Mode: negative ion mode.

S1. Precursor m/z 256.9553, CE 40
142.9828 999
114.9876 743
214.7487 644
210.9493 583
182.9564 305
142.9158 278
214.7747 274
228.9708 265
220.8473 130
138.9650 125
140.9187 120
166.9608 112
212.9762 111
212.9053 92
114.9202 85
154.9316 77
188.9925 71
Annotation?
Reads as inorganic or metal-containing ion. The spectrum may be mixed. Eluted at 66 s.

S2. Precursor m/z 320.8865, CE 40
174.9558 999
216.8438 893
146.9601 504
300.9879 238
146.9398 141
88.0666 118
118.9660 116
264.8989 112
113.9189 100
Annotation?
Reads as inorganic or metal-containing ion. Eluted at 67 s.

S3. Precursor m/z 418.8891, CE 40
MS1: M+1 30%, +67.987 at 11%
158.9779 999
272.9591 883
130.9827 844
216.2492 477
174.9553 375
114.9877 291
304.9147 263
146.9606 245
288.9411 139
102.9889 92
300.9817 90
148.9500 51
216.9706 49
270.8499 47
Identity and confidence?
Reads as inorganic or metal-containing ion. Eluted at 67 s.

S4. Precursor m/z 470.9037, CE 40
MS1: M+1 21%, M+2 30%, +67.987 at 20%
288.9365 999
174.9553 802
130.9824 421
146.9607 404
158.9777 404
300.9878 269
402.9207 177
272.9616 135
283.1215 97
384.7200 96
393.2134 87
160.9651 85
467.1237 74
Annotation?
Reads as inorganic or metal-containing ion. Eluted at 68 s.

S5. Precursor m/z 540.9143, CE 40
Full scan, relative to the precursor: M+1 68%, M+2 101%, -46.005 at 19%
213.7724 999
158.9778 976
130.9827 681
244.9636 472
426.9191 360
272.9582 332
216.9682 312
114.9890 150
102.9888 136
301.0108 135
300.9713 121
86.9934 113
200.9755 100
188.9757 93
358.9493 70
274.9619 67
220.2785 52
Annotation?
Reads as inorganic or metal-containing ion. Eluted at 68 s.

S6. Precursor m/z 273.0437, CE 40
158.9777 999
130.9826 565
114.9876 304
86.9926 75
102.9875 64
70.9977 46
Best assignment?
Reads as inorganic or metal-containing ion. The spectrum may be mixed. Eluted at 70 s.

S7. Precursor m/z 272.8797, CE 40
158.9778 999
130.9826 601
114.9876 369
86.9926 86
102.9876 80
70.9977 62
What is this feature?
Reads as inorganic or metal-containing ion. The spectrum may be mixed. Eluted at 70 s.

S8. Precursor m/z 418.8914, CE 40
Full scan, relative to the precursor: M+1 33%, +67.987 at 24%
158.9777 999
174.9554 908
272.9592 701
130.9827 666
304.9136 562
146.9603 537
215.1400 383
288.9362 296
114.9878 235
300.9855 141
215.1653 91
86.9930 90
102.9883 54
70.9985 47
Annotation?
Reads as inorganic or metal-containing ion. Eluted at 71 s.

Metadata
Sample origin: Triticum aestivum
Mass spectrometer: Thermo Q Exactive HF-X Orbitrap
This injection: method: negative polarity, C18; extract: 80% methanol; material: grain; strain: Zhengmai 7698; cultivar: ZM7698; sample source: wheat grains
Title: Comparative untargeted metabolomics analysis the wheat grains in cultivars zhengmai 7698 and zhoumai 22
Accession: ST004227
